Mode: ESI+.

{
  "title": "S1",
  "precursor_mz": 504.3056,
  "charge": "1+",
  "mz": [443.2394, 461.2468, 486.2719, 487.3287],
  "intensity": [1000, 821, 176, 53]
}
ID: Likely the lipid LPE 18:0 (C23H48NO7P, [M+Na]+). A better scan would help confirm this. RT 22.7 min.

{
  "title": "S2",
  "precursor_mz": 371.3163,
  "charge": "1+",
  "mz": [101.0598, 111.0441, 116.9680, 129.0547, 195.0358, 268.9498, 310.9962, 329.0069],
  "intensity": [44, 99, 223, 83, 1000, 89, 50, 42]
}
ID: Best ion formula, uncertain: C22H43O4+. The call may need more than this one scan. Much of the strong signal is not assigned to this ion. RT 22.7 min.

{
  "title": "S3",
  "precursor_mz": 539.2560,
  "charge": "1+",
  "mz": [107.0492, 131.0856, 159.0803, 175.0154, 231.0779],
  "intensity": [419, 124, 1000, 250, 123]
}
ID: By mass alone: 131.0856 C10H11+. Ranked ion formulas (unconfirmed): C31H40O6P+ (100% of fragment height). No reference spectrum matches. RT 22.9 min.

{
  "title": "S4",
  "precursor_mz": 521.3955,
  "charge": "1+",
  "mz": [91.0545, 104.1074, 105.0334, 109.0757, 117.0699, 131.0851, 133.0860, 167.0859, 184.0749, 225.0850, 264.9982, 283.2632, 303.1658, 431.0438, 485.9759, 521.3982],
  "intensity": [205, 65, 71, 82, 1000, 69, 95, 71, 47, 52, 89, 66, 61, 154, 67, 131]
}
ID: Ranked ion formulas (unconfirmed): C30H53N2O5+ (71% of fragment height). Assuming C30H53N2O5+: fragment formulas: 283.2632 C18H35O2+, 184.0749 C12H10NO+, 167.0859 C13H11+, 131.0851 C10H11+, 117.0699 C9H9+, 109.0757 C6H9N2+, 105.0334 C7H5O+, 104.1074 C5H14NO+, 91.0545 C7H7+. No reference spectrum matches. RT 23.2 min.

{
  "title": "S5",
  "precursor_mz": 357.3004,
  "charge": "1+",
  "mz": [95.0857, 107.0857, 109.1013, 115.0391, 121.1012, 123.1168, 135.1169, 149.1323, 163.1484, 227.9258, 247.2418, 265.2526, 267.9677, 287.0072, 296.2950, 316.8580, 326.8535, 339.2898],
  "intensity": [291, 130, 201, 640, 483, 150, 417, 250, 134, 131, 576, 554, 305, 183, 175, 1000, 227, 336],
  "assignment": ["C7H11+", "C8H11+", "C8H13+", "C5H7O3+", "C9H13+", "C9H15+", "C10H15+", "C11H17+", "C12H19+", "", "C18H31+", "C18H33O+", "", "", "", "", "", "C21H39O3+"]
}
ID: Ion formula C21H41O4+; adduct and structure open. Likely class: Glycerolipids. RT 23.3 min.

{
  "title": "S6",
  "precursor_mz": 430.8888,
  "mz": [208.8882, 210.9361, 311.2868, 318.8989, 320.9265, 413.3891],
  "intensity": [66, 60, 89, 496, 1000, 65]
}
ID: Likely inorganic or metal-containing ion. A better scan would help confirm this. RT 23.4 min.

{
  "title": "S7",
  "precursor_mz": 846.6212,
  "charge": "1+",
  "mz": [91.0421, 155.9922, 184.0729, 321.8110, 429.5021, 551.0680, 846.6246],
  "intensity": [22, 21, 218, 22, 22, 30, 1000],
  "assignment": ["", "", "C5H15NO4P+", "", "", "", "C46H89NO10P+ (precursor)"]
}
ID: Tentatively the lipid PS 40:1 (C46H88NO10P, [M+H]+). A better scan would help confirm this. RT 23.6 min.

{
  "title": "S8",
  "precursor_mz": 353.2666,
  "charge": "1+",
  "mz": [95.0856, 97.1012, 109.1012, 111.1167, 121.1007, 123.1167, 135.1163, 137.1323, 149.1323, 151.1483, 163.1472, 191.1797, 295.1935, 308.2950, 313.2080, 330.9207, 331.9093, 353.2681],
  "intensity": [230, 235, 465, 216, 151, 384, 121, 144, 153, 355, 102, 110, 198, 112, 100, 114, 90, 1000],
  "assignment": ["C7H11+", "C7H13+", "C8H13+", "C8H15+", "C9H13+", "C9H15+", "C10H15+", "C10H17+", "C11H17+", "C11H19+", "C12H19+", "C14H23+", "", "", "", "", "", "C19H38NaO4+ (precursor)"]
}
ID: Best ion formula, uncertain: C19H38NaO4+. RT 23.7 min.

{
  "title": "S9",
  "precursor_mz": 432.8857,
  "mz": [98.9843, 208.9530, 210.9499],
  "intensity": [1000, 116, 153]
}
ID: Likely inorganic or metal-containing ion. RT 23.8 min.

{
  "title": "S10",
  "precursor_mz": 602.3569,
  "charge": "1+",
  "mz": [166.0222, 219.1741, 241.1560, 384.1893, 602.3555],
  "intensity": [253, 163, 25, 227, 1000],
  "assignment": ["C4H5N3NaO3+", "C15H23O+ (*Cc1cc(C(C)(C)C)c(O)c(C(C)(C)C)c1)", "", "C19H27N3NaO4+", "C34H49N3NaO5+ (precursor)"]
}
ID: [M+Na]+ of C34H49N3O5, probably Cn1c(=O)n(Cc2cc(C(C)(C)C)c(O)c(C(C)(C)C)c2)c(=O)n(Cc2cc(C(C)(C)C)c(O)c(C(C)(C)C)c2)c1=O. Likely class: Benzene and substituted derivatives. RT 23.9 min.
Candidates for C34H49N3O5 [M+Na]+, with the chance of each: 77% Cn1c(=O)n(Cc2cc(C(C)(C)C)c(O)c(C(C)(C)C)c2)c(=O)n(Cc2cc(C(C)(C)C)c(O)c(C(C)(C)C)c2)c1=O | 23% something else

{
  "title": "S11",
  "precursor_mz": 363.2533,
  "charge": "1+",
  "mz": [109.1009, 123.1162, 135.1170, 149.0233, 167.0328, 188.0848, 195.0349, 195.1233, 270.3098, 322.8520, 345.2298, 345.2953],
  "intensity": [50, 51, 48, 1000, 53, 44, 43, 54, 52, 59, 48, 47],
  "assignment": ["C8H13+", "C9H15+", "C10H15+", "C8H5O3+", "", "", "", "", "", "", "", ""]
}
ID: Tentatively Diheptyl phthalate, CCCCCCCOC(=O)c1ccccc1C(=O)OCCCCCCC or a related isomer (C22H34O4, [M+H]+). Likely class: Benzene and substituted derivatives. A better scan would help confirm this. RT 24.3 min.
Candidates for C22H34O4 [M+H]+, with the chance of each: 24% Diheptyl phthalate, CCCCCCCOC(=O)c1ccccc1C(=O)OCCCCCCC | 6% Diisoheptyl phthalate, CC(C)CCCCOC(=O)c1ccccc1C(=O)OCCCCC(C)C | 70% something else

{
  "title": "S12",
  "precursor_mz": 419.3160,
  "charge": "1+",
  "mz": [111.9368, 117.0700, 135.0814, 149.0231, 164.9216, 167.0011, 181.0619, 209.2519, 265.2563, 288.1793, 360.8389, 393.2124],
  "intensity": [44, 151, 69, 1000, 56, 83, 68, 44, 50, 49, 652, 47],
  "assignment": ["", "C9H9+", "C9H11O+", "C8H5O3+", "", "", "", "", "", "", "", ""]
}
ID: C26H43O4+; most likely C26H42O4 as [M+H]+. No structure assigned. RT 24.3 min.
Candidates for C26H42O4 [M+H]+, with the chance of each: 30% Diisononyl phthalate, CC(C)CCCCCCOC(=O)c1ccccc1C(=O)OCCCCCCC(C)C | 4% Octyl decyl phthalate, CCCCCCCCCCOC(=O)c1ccccc1C(=O)OCCCCCCCC | 66% something else

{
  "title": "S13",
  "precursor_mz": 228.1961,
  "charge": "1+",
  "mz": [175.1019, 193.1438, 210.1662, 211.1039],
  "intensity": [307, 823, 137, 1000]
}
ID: Best ion formula, uncertain: C13H26NO2+. A better scan would help confirm this. Much of the strong signal is not assigned to this ion. RT 24.5 min.

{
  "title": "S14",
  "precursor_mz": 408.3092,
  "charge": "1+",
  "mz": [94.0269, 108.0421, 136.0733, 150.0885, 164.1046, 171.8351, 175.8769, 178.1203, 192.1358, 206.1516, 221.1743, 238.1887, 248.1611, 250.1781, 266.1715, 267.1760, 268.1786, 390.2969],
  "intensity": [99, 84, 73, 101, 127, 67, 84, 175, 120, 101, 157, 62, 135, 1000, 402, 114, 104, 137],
  "assignment": ["C3H5NNaO+", "C4H7NNaO+", "C6H11NNaO+", "C7H13NNaO+", "C8H15NNaO+", "", "", "C9H17NNaO+", "C10H19NNaO+", "C11H21NNaO+", "C11H25O4+", "", "C13H23NNaO2+", "C13H25NNaO2+", "C13H25NNaO3+", "", "", "C22H41NNaO3+"]
}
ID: Best ion formula, uncertain: C22H43NNaO4+. A better scan would help confirm this. RT 24.5 min.

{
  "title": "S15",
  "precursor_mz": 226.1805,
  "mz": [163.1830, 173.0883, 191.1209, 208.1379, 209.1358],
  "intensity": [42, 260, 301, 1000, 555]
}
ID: Best ion formula, uncertain: C13H24NO2+. A better scan would help confirm this. Much of the strong signal is not assigned to this ion. RT 24.5 min.

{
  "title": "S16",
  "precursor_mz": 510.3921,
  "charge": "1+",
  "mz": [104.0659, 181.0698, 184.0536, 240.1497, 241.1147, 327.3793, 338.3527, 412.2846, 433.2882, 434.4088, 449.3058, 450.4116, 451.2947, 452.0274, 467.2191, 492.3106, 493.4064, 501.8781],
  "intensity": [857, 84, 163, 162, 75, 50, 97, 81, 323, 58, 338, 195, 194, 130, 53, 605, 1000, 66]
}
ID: Best ion formula, uncertain: C26H57NO6P+. RT 24.6 min.

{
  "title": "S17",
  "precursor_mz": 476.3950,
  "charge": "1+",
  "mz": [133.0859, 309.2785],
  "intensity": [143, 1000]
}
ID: Best ion formula, uncertain: C26H54NO6+. Much of the strong signal is not assigned to this ion. RT 25.0 min.

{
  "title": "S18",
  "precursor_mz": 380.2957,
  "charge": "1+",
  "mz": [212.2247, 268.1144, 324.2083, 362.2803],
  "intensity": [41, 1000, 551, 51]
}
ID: Ion formula C26H38NO+; adduct and structure open. A better scan would help confirm this. RT 25.1 min.

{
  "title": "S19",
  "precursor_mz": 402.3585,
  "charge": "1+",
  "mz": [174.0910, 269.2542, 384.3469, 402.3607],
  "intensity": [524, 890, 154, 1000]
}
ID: Ion formula C23H48NO4+; adduct and structure open. A better scan would help confirm this. RT 25.1 min.

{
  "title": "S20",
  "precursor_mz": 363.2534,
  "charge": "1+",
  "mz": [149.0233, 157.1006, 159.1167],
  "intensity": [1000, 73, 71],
  "assignment": ["C8H5O3+", "C12H13+", "C12H15+"]
}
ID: Tentatively Diheptyl phthalate, CCCCCCCOC(=O)c1ccccc1C(=O)OCCCCCCC or a related isomer (C22H34O4, [M+H]+). Likely class: Benzene and substituted derivatives. RT 25.3 min.
Candidates for C22H34O4 [M+H]+, with the chance of each: 8% Diisoheptyl phthalate, CC(C)CCCCOC(=O)c1ccccc1C(=O)OCCCCC(C)C | 5% Diheptyl phthalate, CCCCCCCOC(=O)c1ccccc1C(=O)OCCCCCCC | 87% something else

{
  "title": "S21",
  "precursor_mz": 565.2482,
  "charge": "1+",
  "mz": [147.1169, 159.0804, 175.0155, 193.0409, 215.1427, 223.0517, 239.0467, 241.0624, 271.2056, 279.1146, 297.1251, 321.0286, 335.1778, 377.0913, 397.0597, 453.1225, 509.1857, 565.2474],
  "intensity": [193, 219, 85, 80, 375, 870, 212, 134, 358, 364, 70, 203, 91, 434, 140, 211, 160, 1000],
  "assignment": ["C11H15+", "C11H11O+", "C6H8O4P+", "", "C15H19O+", "C11H12O3P+", "C11H12O4P+", "C11H14O4P+", "C19H27O+", "C15H20O3P+", "C15H22O4P+", "C11H15O7P2+", "", "C15H23O7P2+", "C17H19O7P2+", "C21H27O7P2+", "C25H35O7P2+", "C29H43O7P2+ (precursor)"]
}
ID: Best ion formula, uncertain: C29H43O7P2+. RT 25.3 min.

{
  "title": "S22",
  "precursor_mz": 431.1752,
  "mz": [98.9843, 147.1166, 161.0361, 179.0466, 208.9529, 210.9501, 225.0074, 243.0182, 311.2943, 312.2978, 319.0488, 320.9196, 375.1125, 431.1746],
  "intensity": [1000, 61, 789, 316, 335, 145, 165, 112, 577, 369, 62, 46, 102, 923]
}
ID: Best ion formula, uncertain: C20H33O6P2+. RT 25.4 min.

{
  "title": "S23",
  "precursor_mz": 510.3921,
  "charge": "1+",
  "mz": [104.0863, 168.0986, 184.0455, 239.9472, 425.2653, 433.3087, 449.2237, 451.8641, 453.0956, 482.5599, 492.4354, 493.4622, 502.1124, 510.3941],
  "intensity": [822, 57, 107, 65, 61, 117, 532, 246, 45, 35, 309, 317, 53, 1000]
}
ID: Best ion formula, uncertain: C26H57NO6P+. A better scan would help confirm this. Much of the strong signal is not assigned to this ion. RT 25.6 min.

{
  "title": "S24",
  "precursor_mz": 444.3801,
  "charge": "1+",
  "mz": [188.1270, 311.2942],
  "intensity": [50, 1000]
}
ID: Ranked ion formulas (unconfirmed): C24H50N3O4+ (44% of fragment height). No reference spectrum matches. RT 25.7 min.

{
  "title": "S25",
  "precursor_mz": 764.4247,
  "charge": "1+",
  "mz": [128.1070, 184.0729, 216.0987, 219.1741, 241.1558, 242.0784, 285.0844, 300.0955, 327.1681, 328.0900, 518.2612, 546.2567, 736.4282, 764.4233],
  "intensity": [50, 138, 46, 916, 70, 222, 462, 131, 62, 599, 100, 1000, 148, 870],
  "assignment": ["C7H14NO+", "C10H11NNaO+", "", "C15H23O+", "", "", "C13H14N2NaO4+", "C13H15N3NaO4+", "C17H24N2NaO3+", "C14H15N3NaO5+", "C28H37N3NaO5+", "C29H37N3NaO6+", "C43H59N3NaO6+", "C44H59N3NaO7+ (precursor)"]
}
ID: Best ion formula, uncertain: C44H59N3NaO7+. RT 25.8 min.

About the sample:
Source: Homo sapiens
Acquired on: LTQ Orbitrap Velos
Study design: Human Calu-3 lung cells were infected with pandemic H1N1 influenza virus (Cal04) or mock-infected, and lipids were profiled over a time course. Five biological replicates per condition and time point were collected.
Time: 12 h
Method: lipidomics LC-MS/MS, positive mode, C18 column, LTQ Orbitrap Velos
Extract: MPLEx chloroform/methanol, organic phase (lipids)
Strain: Calu-3
Treatment: pandemic H1N1 influenza virus (Cal04)
Material: cultured lung cells, lipid extract
Dataset: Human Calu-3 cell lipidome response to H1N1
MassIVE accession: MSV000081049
